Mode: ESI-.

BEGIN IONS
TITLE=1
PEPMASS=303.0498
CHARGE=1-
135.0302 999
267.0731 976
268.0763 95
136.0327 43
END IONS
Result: Likely Inosine, O=c1nc[nH]c2c1ncn2C1OC(CO)C(O)C1O (C10H12N4O5, [M+Cl]-). Observed at 81 s. Collision energy 40.
Possible structures for C10H12N4O5 [M+Cl]- (probability): Inosine, O=c1nc[nH]c2c1ncn2C1OC(CO)C(O)C1O (78%) | not listed (22%)
Assigned peaks: 135.0302 = C5H3N4O- (piece *n1cnc2c(=O)nc[nH]c21)

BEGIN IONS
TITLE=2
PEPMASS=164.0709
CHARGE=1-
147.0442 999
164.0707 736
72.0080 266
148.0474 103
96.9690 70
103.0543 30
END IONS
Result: Likely Phenylalanine, NC(Cc1ccccc1)C(=O)O (C9H11NO2, [M-H]-). Class: Carboxylic acids and derivatives. Observed at 104 s. Collision energy 40.
Possible structures for C9H11NO2 [M-H]- (probability): Phenylalanine, NC(Cc1ccccc1)C(=O)O (85%) | not listed (15%)
Assigned peaks: 72.0080 = C2H2NO2- (loss of C7H8) | 147.0442 = C9H7O2- (loss of NH3) | 164.0707 = C9H10NO2- (precursor)

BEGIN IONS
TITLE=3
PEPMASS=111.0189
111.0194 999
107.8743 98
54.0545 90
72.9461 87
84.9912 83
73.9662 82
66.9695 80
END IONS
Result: Reads as inorganic or metal-containing ion. Observed at 132 s. Collision energy 40.

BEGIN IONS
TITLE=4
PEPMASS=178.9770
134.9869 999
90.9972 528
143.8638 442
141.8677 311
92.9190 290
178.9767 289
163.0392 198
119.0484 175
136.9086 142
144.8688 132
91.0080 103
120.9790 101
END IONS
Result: Reads as inorganic or metal-containing ion. Observed at 179 s. Collision energy 40.

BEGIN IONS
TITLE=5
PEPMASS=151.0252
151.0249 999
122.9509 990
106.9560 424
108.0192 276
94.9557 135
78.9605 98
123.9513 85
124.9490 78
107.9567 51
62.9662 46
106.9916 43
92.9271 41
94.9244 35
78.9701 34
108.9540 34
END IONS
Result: Reads as inorganic or metal-containing ion. The spectrum may be mixed. Observed at 180 s. Collision energy 40.

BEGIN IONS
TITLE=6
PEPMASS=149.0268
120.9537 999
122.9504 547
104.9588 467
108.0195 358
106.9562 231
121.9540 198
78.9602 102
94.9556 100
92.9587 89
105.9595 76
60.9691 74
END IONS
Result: Reads as inorganic or metal-containing ion. The spectrum may be mixed. Observed at 180 s. Collision energy 40.

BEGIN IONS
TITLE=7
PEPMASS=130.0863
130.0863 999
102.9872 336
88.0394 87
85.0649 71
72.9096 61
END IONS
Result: C6H12NO2-; most likely C6H13NO2 as [M-H]-. No structure assigned. Observed at 182 s. Collision energy 40.

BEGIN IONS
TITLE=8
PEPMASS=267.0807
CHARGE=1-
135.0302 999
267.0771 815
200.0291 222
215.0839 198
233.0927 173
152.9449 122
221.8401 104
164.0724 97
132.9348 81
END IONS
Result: Precursor loses H2S to 233.0927. Observed at 209 s. Collision energy 40.

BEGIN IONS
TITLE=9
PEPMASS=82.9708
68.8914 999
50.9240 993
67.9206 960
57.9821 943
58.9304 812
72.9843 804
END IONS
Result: Reads as inorganic or metal-containing ion. Observed at 219 s. Collision energy 40.

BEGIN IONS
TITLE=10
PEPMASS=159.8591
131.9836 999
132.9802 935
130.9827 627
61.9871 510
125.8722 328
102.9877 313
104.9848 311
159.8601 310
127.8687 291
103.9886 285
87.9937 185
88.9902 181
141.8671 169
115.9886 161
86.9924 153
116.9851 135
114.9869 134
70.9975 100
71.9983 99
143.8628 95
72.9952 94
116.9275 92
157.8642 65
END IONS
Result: Reads as inorganic or metal-containing ion. The spectrum may be mixed. Observed at 260 s. Collision energy 40.

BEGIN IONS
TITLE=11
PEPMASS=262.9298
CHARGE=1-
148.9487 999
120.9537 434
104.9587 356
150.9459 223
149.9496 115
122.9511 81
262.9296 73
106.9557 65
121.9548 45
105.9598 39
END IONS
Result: Reads as inorganic or metal-containing ion. Observed at 298 s. Collision energy 40.

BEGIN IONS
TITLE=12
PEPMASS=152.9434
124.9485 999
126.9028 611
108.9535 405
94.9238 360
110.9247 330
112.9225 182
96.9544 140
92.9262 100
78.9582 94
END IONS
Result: Reads as inorganic or metal-containing ion. Observed at 306 s. Collision energy 40.

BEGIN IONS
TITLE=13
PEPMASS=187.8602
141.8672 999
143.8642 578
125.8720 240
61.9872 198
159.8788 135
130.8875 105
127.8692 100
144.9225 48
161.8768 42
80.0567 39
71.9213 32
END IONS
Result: Reads as inorganic or metal-containing ion. Observed at 308 s. Collision energy 40.

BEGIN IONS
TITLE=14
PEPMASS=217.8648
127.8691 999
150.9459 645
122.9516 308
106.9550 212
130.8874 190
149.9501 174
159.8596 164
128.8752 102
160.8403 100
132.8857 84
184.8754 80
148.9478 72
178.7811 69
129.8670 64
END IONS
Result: Reads as inorganic or metal-containing ion. Observed at 322 s. Collision energy 40.

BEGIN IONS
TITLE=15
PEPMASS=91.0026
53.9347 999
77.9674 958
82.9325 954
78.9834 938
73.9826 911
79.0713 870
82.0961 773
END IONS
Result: Reads as inorganic or metal-containing ion. Observed at 362 s. Collision energy 40.

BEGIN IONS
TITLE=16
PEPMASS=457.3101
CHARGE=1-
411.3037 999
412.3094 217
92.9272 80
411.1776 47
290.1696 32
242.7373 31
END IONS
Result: Candidate ion formulas, none certain: C32H41O2- (52% of fragment height). Observed at 365 s. Collision energy 40.

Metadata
Source: Homo sapiens
MS platform: Thermo Q Exactive HF-X Orbitrap
Study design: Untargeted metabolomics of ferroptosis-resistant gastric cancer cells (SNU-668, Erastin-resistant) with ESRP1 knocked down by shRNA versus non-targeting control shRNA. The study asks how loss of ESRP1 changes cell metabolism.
Material: gastric cancer cells
Method: negative ion mode
Genotype: non-targeting control shRNA
Strain: SNU-668 Erastin-resistant
Sample metadata: sample source: NC1
Title: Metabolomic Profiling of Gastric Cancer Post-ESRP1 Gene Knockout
